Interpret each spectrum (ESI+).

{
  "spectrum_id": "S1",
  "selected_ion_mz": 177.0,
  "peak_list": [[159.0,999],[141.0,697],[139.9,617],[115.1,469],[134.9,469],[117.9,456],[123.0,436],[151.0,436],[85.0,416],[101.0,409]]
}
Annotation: Likely inorganic or metal-containing ion. Estimated probability 0.65. Retention time: 827 s.

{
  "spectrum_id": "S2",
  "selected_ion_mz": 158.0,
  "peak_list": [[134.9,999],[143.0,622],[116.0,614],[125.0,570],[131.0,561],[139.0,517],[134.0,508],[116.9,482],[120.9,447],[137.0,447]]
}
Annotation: Likely inorganic or metal-containing ion. Estimated probability 0.65. Retention time: 821 s.

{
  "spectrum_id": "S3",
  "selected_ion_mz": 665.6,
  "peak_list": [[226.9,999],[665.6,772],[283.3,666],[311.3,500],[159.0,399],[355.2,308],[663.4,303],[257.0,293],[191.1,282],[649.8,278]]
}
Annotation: Likely inorganic or metal-containing ion. Estimated probability 0.65. Retention time: 764 s.

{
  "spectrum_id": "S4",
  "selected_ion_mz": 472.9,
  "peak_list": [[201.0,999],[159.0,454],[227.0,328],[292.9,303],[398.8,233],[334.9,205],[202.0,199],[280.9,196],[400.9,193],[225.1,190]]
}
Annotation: Likely inorganic or metal-containing ion. Estimated probability 0.65. Retention time: 792 s.

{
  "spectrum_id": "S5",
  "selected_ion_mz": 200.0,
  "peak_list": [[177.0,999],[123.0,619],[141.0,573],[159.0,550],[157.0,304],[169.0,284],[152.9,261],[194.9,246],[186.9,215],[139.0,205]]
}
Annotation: Likely inorganic or metal-containing ion. Estimated probability 0.65. Retention time: 803 s.

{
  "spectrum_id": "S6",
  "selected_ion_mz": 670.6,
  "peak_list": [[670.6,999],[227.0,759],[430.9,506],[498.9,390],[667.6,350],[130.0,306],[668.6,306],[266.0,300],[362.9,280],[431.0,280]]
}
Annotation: Likely inorganic or metal-containing ion. Estimated probability 0.65. Retention time: 762 s.

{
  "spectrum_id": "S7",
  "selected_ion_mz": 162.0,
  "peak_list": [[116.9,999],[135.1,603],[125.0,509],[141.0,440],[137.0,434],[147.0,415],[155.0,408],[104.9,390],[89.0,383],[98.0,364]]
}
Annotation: Likely inorganic or metal-containing ion. Estimated probability 0.65. Retention time: 834 s.

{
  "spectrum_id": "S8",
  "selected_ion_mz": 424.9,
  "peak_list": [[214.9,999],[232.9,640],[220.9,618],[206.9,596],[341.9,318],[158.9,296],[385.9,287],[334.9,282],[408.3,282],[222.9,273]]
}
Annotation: Likely inorganic or metal-containing ion. Estimated probability 0.65. Retention time: 794 s.

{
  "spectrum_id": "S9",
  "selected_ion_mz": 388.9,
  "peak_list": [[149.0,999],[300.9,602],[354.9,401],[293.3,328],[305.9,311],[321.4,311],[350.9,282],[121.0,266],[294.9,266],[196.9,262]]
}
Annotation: Likely inorganic or metal-containing ion. Estimated probability 0.65. Retention time: 838 s.

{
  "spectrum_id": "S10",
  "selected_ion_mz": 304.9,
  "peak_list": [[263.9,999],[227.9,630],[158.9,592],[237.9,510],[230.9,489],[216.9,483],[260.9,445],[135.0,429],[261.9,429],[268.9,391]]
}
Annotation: Likely inorganic or metal-containing ion. Estimated probability 0.65. Retention time: 833 s.

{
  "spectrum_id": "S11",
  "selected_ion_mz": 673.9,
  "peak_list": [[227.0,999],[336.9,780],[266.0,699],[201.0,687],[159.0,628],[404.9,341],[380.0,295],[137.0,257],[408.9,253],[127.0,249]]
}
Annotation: Likely inorganic or metal-containing ion. Estimated probability 0.65. Retention time: 778 s.

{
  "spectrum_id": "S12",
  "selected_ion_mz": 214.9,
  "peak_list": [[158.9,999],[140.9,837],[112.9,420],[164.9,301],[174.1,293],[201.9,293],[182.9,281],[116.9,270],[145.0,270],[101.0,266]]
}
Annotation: Likely inorganic or metal-containing ion. Estimated probability 0.65. Retention time: 798 s.

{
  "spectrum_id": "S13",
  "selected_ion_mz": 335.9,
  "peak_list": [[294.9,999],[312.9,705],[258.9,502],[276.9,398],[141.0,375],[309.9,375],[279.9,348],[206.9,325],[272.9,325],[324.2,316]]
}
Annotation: Likely inorganic or metal-containing ion. Estimated probability 0.65. Retention time: 805 s.

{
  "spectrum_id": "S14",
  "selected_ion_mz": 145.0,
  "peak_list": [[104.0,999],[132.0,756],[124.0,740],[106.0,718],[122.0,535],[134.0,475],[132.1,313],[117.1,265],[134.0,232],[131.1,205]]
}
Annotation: Likely inorganic or metal-containing ion. Estimated probability 0.65. Retention time: 769 s.

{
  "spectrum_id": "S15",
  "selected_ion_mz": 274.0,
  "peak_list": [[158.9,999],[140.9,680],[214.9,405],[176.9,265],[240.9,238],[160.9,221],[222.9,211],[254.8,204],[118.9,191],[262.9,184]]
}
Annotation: Likely inorganic or metal-containing ion. Estimated probability 0.65. Retention time: 799 s.

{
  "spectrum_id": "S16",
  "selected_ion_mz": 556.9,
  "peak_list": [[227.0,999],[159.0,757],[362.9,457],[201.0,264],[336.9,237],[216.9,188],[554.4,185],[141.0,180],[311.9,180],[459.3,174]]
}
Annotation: Likely inorganic or metal-containing ion. Estimated probability 0.65. Retention time: 783 s.

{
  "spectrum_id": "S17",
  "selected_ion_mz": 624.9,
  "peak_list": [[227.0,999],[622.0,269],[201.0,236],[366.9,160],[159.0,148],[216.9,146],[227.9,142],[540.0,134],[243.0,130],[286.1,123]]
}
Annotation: Likely inorganic or metal-containing ion. Estimated probability 0.65. Retention time: 785 s.

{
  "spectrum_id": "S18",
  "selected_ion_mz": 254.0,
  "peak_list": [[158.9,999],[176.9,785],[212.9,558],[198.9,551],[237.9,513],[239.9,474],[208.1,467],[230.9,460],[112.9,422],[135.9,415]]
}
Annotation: Likely inorganic or metal-containing ion. Estimated probability 0.65. Retention time: 805 s.

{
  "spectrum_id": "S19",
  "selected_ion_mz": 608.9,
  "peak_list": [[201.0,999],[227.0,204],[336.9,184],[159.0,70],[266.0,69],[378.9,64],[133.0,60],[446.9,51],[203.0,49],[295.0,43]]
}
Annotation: Likely inorganic or metal-containing ion. Estimated probability 0.65. Retention time: 787 s.

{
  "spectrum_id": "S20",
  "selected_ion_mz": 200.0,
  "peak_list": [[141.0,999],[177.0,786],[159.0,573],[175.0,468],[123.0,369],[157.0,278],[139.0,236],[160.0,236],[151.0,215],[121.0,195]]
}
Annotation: Likely inorganic or metal-containing ion. Estimated probability 0.65. Retention time: 836 s.

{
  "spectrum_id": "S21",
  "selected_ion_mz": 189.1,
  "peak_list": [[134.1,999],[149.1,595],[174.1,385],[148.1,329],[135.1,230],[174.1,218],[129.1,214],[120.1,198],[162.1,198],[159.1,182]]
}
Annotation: Tentative composition C12H17N2+. Retention time: 761 s.

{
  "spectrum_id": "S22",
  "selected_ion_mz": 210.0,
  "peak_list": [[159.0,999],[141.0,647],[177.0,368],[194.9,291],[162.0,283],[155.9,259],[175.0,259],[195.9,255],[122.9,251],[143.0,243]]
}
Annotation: Likely inorganic or metal-containing ion. Estimated probability 0.65. Retention time: 811 s.

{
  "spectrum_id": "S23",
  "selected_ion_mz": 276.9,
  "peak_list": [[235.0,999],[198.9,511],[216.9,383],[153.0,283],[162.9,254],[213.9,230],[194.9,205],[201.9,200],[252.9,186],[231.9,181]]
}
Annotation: Likely inorganic or metal-containing ion. Estimated probability 0.65. Retention time: 819 s.

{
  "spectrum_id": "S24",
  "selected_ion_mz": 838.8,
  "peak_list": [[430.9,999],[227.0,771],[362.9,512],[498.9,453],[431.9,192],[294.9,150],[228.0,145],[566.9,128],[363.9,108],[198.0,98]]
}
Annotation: Reads as salt cluster ion (C12H12O24Na13+). A better scan would help confirm this. Estimated probability 0.63. Retention time: 758 s.

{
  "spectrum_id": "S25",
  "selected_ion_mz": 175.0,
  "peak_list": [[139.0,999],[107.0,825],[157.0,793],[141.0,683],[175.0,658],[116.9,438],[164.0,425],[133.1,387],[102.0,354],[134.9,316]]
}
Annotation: Likely inorganic or metal-containing ion. Estimated probability 0.65. Retention time: 815 s.

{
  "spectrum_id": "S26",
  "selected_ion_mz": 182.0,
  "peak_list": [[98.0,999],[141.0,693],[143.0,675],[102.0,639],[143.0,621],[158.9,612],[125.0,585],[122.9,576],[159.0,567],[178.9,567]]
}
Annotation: Likely inorganic or metal-containing ion. Estimated probability 0.65. Retention time: 841 s.

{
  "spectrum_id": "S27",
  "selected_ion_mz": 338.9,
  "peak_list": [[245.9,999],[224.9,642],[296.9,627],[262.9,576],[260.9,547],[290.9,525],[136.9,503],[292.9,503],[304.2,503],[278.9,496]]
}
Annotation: Likely inorganic or metal-containing ion. Estimated probability 0.65. Retention time: 813 s.

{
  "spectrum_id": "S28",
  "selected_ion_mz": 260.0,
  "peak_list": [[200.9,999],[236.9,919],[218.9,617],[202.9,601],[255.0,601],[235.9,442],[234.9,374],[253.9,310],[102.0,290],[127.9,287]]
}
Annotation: Likely inorganic or metal-containing ion. Estimated probability 0.65. Retention time: 827 s.

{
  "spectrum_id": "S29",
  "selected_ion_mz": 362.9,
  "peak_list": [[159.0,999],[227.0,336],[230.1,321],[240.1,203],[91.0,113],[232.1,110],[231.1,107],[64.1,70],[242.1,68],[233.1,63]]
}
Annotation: Likely inorganic or metal-containing ion. A better scan would help confirm this. Estimated probability 0.64. Retention time: 789 s.

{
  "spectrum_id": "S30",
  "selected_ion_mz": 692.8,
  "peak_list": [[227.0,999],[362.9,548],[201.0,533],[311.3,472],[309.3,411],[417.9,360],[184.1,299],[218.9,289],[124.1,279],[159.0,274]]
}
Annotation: Likely inorganic or metal-containing ion. Estimated probability 0.65. Retention time: 765 s.

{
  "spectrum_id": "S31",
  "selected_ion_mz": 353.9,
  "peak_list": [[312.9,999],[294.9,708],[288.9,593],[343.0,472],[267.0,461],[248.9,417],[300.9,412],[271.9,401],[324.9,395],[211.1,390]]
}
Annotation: Likely inorganic or metal-containing ion. Estimated probability 0.65. Retention time: 808 s.

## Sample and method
Organism or sample type: Homo sapiens
Instrument: maXis
Clinical group: cystic fibrosis
Material: sputum
Extract: ethyl acetate then methanol
Method: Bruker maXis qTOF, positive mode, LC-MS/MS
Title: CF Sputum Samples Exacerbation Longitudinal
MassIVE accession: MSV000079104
